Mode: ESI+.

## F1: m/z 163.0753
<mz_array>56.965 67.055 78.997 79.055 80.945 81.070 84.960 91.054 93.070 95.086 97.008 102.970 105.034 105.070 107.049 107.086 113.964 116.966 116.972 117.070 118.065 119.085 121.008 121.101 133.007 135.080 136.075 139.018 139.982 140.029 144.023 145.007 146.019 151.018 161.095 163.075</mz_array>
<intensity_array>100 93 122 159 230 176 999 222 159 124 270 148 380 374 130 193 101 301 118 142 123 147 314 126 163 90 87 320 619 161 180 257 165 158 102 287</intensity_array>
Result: Best ion formula, uncertain: C10H11O2+. Much of the strong signal is not assigned to this ion. Retention 1.6 min.

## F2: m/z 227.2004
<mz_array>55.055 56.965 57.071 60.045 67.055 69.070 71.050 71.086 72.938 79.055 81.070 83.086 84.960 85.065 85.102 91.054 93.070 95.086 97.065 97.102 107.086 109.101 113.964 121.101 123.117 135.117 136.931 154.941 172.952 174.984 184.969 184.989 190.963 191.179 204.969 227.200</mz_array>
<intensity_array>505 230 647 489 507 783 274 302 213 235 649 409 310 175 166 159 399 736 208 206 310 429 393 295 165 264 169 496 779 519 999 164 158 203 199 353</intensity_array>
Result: C14H27O2+; most likely C14H26O2 as [M+H]+. No structure assigned. (p = 0.97). Retention 1.7 min.
Annotated peaks: 55.055 C4H7+; 57.071 C4H9+; 67.055 C5H7+; 69.070 C5H9+; 71.050 C4H7O+; 71.086 C5H11+; 79.055 C6H7+; 81.070 C6H9+; 83.086 C6H11+; 85.065 C5H9O+; 85.102 C6H13+; 91.054 C7H7+; 93.070 C7H9+; 95.086 C7H11+; 97.065 C6H9O+; 97.102 C7H13+; 107.086 C8H11+; 109.101 C8H13+; 121.101 C9H13+; 123.117 C9H15+; 191.179 C14H23+; 227.200 C14H27O2+ precursor

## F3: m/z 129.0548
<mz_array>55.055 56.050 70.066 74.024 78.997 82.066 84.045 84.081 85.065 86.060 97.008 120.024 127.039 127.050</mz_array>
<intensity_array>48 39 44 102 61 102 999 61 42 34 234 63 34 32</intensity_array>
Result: Best ion formula, uncertain: C6H9O3+. Much of the strong signal is not assigned to this ion. Retention 1.7 min.

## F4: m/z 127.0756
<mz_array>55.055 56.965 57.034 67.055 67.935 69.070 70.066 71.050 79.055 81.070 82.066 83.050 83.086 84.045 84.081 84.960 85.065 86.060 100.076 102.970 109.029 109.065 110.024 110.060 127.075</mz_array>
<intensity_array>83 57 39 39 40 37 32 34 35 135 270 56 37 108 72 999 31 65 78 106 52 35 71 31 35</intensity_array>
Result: Best ion formula, uncertain: C7H11O2+. Another ion of the same compound would help confirm this. Much of the strong signal is not assigned to this ion. Retention 1.8 min.

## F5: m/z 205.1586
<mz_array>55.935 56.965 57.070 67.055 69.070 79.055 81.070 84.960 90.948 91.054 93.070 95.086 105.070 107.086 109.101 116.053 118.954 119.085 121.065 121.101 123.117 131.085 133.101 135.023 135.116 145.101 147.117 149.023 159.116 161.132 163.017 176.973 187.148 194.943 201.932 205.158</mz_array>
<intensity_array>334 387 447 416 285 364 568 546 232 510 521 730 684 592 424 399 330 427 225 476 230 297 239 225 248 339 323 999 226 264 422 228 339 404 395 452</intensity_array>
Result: Ion formula C14H21O+; adduct and structure open. (p = 0.98). Retention 1.9 min.
Chance of each structure for C14H20O [M+H]+: CC(=O)C=CC=C1C2CCC(C2)C1(C)C (0.10); 12-nor-Preziza-7(15)-en-2-one, C=C1C2CCC3(C2)C(=O)CCC3C1(C)C (0.08); C=C1C2CCC(=O)C23CCC(C3)C1(C)C (0.04); none of these (0.78)
Annotated peaks: 57.070 C4H9+; 67.055 C5H7+; 69.070 C5H9+; 79.055 C6H7+; 81.070 C6H9+; 91.054 C7H7+; 93.070 C7H9+; 95.086 C7H11+; 105.070 C8H9+; 107.086 C8H11+; 109.101 C8H13+; 119.085 C9H11+; 121.065 C8H9O+; 121.101 C9H13+; 123.117 C9H15+; 131.085 C10H11+; 133.101 C10H13+; 135.116 C10H15+; 145.101 C11H13+; 147.117 C11H15+; 159.116 C12H15+; 161.132 C12H17+; 187.148 C14H19+; 205.158 C14H21O+ precursor

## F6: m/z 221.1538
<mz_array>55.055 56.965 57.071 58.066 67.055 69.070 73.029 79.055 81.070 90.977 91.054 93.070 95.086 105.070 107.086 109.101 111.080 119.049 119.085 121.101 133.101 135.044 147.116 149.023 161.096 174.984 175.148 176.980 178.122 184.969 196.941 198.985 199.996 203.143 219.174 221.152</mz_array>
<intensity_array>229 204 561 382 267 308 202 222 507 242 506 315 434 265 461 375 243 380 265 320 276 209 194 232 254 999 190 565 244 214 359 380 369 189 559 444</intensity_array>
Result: Best ion formula, uncertain: C14H21O2+. (p = 0.78). Retention 1.9 min.
Annotated peaks: 55.055 C4H7+; 57.071 C4H9+; 67.055 C5H7+; 69.070 C5H9+; 73.029 C3H5O2+; 79.055 C6H7+; 81.070 C6H9+; 91.054 C7H7+; 93.070 C7H9+; 95.086 C7H11+; 105.070 C8H9+; 107.086 C8H11+; 109.101 C8H13+; 111.080 C7H11O+; 119.049 C8H7O+; 119.085 C9H11+; 121.101 C9H13+; 133.101 C10H13+; 135.044 C8H7O2+; 147.116 C11H15+; 161.096 C11H13O+; 175.148 C13H19+; 203.143 C14H19O+; 221.152 C14H21O2+ precursor

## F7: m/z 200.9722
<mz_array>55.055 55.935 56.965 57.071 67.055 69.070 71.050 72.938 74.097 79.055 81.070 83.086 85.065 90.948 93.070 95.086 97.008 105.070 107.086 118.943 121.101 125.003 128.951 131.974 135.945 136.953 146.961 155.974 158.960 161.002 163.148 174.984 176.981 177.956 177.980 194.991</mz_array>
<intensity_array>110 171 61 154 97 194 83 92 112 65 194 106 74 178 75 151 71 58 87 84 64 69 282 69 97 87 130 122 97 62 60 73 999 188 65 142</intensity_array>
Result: Likely inorganic or metal-containing ion. (p = 0.80). Retention 2.0 min.

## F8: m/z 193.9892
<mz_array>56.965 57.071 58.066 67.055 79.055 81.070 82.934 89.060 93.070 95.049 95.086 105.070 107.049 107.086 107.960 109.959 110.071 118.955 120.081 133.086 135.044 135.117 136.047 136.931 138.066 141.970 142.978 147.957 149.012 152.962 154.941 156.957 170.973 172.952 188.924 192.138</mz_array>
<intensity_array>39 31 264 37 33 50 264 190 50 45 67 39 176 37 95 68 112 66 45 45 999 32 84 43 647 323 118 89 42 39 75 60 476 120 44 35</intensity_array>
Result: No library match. Formula: undetermined. Retention 2.0 min.

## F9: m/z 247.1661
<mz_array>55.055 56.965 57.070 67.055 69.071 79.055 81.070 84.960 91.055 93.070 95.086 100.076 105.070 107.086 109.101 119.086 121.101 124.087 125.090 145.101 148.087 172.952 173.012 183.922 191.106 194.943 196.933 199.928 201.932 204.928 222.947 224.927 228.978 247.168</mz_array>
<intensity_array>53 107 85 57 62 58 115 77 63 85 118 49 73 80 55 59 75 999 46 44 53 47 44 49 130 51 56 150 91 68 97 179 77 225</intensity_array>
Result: Best ion formula, uncertain: C12H19N6+. The call may need more than this one scan. (p = 0.67). Retention 2.0 min.
Annotated peaks: 55.055 C4H7+; 57.070 C4H9+; 67.055 C5H7+; 69.071 C5H9+; 79.055 C6H7+; 81.070 C6H9+; 91.055 C7H7+; 93.070 C7H9+; 95.086 C7H11+; 105.070 C8H9+; 107.086 C8H11+; 109.101 C8H13+; 124.087 C6H10N3+; 148.087 C8H10N3+; 247.168 C12H19N6+ precursor

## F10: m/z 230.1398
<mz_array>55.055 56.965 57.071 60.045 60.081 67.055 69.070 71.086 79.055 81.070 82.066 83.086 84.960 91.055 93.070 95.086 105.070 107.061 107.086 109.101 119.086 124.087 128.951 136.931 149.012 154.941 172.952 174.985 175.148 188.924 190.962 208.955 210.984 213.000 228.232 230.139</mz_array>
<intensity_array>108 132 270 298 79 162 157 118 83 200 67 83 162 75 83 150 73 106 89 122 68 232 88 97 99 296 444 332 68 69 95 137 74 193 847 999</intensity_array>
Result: Best ion formula, uncertain: C12H16N5+. The call may need more than this one scan. Retention 2.0 min.

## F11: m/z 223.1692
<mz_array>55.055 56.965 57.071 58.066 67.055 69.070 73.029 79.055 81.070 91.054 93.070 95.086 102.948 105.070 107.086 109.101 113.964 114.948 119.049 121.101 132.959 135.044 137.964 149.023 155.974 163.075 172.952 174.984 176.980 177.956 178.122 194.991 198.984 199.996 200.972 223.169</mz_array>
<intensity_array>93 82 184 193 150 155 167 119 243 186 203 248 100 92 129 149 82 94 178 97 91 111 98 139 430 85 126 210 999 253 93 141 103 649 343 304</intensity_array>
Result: Best ion formula, uncertain: C14H23O2+. Much of the strong signal is not assigned to this ion. Retention 2.1 min.

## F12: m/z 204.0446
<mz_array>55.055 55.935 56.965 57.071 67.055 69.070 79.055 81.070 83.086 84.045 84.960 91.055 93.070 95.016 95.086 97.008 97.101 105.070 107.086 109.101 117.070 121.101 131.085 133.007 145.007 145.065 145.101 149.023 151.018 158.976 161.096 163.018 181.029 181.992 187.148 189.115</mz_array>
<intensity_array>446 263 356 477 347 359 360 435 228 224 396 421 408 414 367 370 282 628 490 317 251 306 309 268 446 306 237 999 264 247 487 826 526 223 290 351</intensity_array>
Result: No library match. Formula: undetermined. Fragments with one fitting formula: 84.045 C4H6NO+, 81.070 C6H9+, 69.070 C5H9+, 67.055 C5H7+, 57.071 C4H9+, 55.055 C4H7+. Retention 2.1 min.

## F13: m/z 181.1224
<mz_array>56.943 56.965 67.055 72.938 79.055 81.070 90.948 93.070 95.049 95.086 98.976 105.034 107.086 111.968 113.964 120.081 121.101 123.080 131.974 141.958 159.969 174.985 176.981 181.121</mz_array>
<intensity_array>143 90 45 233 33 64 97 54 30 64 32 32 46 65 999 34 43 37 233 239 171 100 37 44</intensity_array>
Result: Best ion formula, uncertain: C11H17O2+. The call may need more than this one scan. Much of the strong signal is not assigned to this ion. Retention 2.1 min.

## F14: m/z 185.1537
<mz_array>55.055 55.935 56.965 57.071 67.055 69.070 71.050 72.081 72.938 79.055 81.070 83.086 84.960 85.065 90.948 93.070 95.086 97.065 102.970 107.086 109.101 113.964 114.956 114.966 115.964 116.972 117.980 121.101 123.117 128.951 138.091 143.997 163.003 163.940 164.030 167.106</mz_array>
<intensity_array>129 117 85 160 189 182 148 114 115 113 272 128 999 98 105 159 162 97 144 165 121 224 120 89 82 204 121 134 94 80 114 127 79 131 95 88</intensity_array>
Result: Ion formula C11H21O2+; adduct and structure open. Much of the strong signal is not assigned to this ion. Retention 2.1 min.

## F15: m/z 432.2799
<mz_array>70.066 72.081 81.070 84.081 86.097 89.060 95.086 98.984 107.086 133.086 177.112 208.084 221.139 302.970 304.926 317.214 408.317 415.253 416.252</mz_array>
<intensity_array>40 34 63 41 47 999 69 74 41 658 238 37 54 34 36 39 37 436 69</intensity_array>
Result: Likely Nonaethylene glycol, OCCOCCOCCOCCOCCOCCOCCOCCOCCO (C18H38O10, [M+NH4]+). (p = 0.85). Retention 2.2 min.
Chance of each structure for C18H38O10 [M+NH4]+: Nonaethylene glycol, OCCOCCOCCOCCOCCOCCOCCOCCOCCO (0.85); none of these (0.15)
Annotated peaks: 81.070 C6H9+; 89.060 C4H9O2+; 95.086 C7H11+; 107.086 C8H11+; 133.086 C6H13O3+; 177.112 C8H17O4+; 221.139 C10H21O5+; 415.253 C18H39O10+

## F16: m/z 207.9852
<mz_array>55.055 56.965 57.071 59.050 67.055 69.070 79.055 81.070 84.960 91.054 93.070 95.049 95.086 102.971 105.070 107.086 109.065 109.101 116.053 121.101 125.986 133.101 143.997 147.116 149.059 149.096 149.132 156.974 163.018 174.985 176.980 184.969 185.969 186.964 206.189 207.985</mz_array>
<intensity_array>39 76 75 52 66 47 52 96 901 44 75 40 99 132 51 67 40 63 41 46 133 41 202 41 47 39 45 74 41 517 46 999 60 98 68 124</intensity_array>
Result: Likely inorganic or metal-containing ion. (p = 0.80). Retention 2.3 min.

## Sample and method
Mass spectrometer: Q Exactive Plus
Method: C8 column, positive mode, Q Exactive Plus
Run type: pooled QC
Project: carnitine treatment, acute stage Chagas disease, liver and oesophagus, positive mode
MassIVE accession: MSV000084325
